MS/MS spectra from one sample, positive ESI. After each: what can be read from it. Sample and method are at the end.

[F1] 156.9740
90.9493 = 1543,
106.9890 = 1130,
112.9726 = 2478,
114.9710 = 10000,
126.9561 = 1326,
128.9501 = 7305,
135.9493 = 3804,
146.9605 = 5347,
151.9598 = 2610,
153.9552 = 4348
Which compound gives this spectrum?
Likely inorganic or metal-containing ion. Retention time: 13.8 min.

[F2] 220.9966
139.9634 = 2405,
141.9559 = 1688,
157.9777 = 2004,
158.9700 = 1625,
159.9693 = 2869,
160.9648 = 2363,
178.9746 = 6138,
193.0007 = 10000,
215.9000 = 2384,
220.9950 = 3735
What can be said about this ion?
Ion formula probably C5H6FN4OS2+. Retention time: 13.9 min.
Assigned peaks: 160.9648: C4H2FN2S2+; 178.9746: C4H4FN2OS2+; 193.0007: C4H6FN4S2+; 220.9950: C5H6FN4OS2+ (precursor)

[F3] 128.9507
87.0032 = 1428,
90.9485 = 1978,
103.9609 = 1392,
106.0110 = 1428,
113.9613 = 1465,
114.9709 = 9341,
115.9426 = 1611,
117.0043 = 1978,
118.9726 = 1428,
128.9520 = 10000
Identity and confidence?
Ion formula probably C2H3Cl2O2+. A better scan would help confirm this. Much of the strong signal is not assigned to this ion. Retention time: 13.9 min.

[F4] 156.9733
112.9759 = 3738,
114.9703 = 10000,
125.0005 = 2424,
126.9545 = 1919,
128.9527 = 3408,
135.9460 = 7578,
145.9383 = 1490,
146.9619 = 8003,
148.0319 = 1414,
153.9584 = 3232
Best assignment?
Likely inorganic or metal-containing ion. Retention time: 13.9 min.

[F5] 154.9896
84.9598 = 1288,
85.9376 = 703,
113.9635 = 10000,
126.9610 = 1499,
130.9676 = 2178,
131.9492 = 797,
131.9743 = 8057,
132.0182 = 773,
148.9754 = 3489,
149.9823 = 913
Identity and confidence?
Likely inorganic or metal-containing ion. A better scan would help confirm this. Retention time: 13.9 min.

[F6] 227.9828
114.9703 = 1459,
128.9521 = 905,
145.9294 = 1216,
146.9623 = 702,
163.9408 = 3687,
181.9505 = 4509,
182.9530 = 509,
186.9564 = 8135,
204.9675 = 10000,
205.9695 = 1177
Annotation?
Likely inorganic or metal-containing ion. Retention time: 13.9 min.

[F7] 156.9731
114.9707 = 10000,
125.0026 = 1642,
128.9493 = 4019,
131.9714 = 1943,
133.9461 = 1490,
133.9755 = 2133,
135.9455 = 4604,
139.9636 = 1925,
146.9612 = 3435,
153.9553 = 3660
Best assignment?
Likely inorganic or metal-containing ion. Retention time: 13.9 min.

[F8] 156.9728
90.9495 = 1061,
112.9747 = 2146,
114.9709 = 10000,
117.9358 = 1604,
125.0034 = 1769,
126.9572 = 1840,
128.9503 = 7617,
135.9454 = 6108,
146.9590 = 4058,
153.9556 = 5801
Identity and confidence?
Likely inorganic or metal-containing ion. Retention time: 13.9 min.

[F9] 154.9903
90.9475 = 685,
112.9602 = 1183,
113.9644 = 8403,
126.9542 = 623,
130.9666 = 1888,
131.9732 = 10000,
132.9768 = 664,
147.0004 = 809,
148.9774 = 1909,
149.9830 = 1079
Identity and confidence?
Likely inorganic or metal-containing ion. Retention time: 13.9 min.

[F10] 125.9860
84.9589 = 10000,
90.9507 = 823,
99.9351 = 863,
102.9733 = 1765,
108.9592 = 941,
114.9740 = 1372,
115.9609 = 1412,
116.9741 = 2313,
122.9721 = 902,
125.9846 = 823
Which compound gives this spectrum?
Likely inorganic or metal-containing ion. Retention time: 13.9 min.

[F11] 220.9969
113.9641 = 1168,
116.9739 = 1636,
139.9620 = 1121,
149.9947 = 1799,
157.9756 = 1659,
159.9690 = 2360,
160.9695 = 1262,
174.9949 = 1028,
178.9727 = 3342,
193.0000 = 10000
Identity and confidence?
Ion formula probably C5H6FN4OS2+. A better scan would help confirm this. Retention time: 13.9 min.

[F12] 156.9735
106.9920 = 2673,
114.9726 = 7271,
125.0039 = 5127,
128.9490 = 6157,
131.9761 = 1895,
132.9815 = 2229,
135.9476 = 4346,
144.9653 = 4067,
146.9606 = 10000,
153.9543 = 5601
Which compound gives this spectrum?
Likely inorganic or metal-containing ion. Retention time: 13.9 min.

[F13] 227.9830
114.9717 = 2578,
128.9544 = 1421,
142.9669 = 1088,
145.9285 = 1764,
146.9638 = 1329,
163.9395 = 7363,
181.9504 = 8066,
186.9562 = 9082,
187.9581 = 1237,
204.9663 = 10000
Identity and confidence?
Likely inorganic or metal-containing ion. Retention time: 14.0 min.

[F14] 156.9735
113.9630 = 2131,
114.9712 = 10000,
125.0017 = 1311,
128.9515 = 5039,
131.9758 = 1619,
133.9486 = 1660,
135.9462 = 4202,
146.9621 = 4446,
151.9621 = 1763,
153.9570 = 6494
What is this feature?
Likely inorganic or metal-containing ion. Retention time: 14.0 min.

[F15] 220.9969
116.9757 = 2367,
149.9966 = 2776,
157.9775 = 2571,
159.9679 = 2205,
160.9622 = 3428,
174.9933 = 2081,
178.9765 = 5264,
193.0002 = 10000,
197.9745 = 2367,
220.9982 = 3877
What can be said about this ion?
Ion formula probably C5H6FN4OS2+. A better scan would help confirm this. Much of the strong signal is not assigned to this ion. Retention time: 14.0 min.

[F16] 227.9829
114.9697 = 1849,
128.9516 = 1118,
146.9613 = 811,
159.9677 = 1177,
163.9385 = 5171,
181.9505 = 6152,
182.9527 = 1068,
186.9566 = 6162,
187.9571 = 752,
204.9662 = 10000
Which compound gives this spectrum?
Likely inorganic or metal-containing ion. Retention time: 14.0 min.

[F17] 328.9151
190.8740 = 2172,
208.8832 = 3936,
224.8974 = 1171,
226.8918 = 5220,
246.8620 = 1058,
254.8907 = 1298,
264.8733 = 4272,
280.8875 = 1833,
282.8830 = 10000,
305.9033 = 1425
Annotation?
Likely inorganic or metal-containing ion. Retention time: 14.0 min.

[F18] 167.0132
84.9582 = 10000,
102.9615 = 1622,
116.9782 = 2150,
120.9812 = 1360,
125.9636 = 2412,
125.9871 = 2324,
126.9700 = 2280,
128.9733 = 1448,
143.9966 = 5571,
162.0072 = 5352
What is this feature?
Reads as calcium adduct ion (CaC5H7N2O2+). A better scan would help confirm this. Retention time: 14.0 min.

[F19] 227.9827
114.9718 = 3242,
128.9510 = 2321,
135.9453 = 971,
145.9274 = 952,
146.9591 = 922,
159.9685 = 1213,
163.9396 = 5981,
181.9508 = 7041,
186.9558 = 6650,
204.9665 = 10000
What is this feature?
Likely inorganic or metal-containing ion. Retention time: 14.0 min.

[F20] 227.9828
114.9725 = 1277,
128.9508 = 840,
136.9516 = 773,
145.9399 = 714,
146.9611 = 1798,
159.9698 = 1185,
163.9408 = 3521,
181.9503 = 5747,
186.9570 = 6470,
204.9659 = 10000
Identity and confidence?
Likely inorganic or metal-containing ion. Retention time: 14.0 min.

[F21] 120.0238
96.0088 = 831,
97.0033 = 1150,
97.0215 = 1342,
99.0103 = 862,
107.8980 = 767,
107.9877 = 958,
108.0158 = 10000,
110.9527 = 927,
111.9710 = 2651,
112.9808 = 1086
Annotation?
Formula: undetermined. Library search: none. Retention time: 14.0 min.

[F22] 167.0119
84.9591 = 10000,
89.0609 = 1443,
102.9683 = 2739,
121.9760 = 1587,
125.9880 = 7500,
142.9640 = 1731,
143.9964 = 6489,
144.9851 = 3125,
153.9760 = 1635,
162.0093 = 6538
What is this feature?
Reads as calcium adduct ion (CaC5H7N2O2+). Retention time: 14.0 min.

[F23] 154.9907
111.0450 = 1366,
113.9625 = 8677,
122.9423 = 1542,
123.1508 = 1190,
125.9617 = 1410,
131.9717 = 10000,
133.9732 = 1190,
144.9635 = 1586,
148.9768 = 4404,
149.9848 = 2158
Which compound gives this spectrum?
Likely inorganic or metal-containing ion. A better scan would help confirm this. Retention time: 14.0 min.

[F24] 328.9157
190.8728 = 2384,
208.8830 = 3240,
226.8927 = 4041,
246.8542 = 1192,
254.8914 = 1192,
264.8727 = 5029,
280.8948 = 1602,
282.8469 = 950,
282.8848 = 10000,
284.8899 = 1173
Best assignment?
Likely inorganic or metal-containing ion. A better scan would help confirm this. Retention time: 14.0 min.

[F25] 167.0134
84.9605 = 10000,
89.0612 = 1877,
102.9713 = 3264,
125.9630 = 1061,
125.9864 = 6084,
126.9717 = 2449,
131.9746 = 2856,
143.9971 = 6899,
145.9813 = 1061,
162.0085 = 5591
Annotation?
Reads as calcium adduct ion (CaC5H7N2O2+). A better scan would help confirm this. Retention time: 14.1 min.

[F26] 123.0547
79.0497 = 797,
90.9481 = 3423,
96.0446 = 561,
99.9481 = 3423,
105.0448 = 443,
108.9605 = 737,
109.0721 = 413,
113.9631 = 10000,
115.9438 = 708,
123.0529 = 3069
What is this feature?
Ion formula probably C6H7N2O+. Much of the strong signal is not assigned to this ion. Retention time: 14.1 min.

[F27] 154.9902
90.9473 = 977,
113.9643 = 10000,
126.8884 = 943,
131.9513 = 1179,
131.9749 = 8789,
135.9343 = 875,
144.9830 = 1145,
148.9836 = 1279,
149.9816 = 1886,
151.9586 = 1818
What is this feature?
Likely inorganic or metal-containing ion. Retention time: 14.1 min.

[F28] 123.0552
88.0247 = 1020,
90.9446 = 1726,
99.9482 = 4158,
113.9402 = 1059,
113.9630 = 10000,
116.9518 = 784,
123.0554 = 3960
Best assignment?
Likely inorganic or metal-containing ion. Retention time: 14.1 min.

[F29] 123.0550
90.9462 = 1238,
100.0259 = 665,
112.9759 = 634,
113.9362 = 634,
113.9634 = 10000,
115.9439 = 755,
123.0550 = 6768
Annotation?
Likely inorganic or metal-containing ion. Retention time: 14.2 min.

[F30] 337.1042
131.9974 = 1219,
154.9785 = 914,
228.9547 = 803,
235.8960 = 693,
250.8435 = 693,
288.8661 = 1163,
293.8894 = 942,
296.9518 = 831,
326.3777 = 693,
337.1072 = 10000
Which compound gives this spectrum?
Ion formula probably C18H18NaO5+. A better scan would help confirm this. Retention time: 14.2 min.

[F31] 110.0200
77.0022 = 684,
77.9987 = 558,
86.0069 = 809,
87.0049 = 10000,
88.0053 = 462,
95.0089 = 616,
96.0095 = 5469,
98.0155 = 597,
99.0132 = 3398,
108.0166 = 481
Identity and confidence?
Reads as magnesium adduct ion (MgC2H7O2Na+). A better scan would help confirm this. Retention time: 14.2 min.

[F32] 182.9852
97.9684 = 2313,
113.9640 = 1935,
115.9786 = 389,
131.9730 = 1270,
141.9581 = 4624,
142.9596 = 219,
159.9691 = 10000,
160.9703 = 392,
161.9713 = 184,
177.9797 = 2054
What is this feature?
Likely inorganic or metal-containing ion. Retention time: 14.2 min.

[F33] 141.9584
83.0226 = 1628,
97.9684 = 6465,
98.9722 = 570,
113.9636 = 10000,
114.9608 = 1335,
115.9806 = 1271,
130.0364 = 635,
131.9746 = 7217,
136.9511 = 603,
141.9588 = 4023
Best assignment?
Likely inorganic or metal-containing ion. Retention time: 14.2 min.

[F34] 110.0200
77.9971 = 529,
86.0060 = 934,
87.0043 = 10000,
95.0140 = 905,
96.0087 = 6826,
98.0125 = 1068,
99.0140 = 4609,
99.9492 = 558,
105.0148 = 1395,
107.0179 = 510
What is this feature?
Reads as magnesium adduct ion (MgC2H7O2Na+). A better scan would help confirm this. Retention time: 14.2 min.

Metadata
Source: Mus musculus
MS platform: maXis
Preparation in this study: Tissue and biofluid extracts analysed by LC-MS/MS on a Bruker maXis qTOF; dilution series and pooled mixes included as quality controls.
Material: urine
Treatment: saline, Streptococcus
Project: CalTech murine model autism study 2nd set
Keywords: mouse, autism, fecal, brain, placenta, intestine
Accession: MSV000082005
